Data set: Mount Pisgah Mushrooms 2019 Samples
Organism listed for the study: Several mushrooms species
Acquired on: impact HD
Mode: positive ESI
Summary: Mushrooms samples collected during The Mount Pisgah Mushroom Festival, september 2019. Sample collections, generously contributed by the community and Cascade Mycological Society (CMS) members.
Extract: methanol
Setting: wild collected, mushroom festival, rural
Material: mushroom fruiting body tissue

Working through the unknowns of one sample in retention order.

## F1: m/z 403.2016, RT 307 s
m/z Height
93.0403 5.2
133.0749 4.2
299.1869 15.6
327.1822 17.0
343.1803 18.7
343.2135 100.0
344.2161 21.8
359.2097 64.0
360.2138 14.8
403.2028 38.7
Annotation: Ion formula probably C25H27N2O3+. A better scan would help confirm this.

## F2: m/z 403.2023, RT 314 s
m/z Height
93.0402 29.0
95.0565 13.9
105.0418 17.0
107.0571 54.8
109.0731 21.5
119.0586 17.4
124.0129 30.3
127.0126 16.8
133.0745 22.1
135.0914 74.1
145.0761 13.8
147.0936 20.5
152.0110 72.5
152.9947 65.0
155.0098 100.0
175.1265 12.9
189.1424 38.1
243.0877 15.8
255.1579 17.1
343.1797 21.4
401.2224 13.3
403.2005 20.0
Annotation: Ion formula probably C25H27N2O3+. Some main peaks are unassigned, so the spectrum may be mixed.

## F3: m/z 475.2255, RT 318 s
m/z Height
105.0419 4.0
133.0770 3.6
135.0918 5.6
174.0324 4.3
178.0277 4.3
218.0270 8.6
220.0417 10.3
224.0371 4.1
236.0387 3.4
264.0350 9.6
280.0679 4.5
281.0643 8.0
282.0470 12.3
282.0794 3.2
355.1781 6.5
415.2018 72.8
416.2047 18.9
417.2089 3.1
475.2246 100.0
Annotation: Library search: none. No formula scored well. Mass differences fit C2H4O2 to 415.2018. Fragments with one fitting formula: 135.0918 C8H11N2+.

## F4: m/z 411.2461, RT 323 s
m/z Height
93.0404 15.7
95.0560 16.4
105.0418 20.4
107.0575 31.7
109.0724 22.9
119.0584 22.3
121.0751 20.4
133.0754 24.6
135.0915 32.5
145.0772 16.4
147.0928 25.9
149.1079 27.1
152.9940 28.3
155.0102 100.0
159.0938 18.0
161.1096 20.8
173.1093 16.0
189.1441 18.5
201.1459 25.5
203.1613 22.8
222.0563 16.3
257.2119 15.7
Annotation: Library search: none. No formula scored well. Fragments with one fitting formula: 135.0915 C8H11N2+, 133.0754 C8H9N2+.

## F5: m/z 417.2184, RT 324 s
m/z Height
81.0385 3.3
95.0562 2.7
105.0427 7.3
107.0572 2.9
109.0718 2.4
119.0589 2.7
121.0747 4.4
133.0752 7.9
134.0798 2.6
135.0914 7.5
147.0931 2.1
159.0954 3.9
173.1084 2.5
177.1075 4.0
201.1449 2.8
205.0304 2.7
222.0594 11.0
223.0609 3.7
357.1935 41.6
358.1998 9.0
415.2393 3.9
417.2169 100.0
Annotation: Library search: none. No formula scored well. Fragments with one fitting formula: 135.0914 C8H11N2+, 133.0752 C8H9N2+.

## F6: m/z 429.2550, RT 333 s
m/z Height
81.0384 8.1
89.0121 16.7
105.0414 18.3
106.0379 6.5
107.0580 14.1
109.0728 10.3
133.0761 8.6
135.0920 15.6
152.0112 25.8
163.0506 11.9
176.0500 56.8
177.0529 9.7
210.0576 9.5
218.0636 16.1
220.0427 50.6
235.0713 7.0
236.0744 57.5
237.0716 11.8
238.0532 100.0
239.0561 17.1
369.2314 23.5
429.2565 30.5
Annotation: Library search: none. No formula scored well. Mass differences fit C2H4O2 to 369.2314. Fragments with one fitting formula: 135.0920 C8H11N2+, 133.0761 C8H9N2+.

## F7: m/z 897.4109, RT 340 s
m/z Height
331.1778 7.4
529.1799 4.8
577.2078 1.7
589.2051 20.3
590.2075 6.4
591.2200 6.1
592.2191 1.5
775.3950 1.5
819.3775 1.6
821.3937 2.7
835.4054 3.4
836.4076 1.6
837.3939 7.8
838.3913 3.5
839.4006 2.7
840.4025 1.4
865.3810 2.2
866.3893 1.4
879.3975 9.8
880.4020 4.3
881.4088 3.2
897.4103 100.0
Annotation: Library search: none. No formula scored well. Mass differences fit H2O to 879.3975, CH4O to 865.3810.

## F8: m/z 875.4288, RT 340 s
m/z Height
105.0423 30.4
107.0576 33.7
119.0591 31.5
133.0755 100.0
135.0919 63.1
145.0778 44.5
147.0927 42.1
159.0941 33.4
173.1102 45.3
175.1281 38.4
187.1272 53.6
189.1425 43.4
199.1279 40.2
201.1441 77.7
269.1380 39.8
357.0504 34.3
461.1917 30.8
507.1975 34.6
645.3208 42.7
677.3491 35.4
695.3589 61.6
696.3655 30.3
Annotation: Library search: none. No formula scored well. Fragments with one fitting formula: 135.0919 C8H11N2+, 133.0755 C8H9N2+.
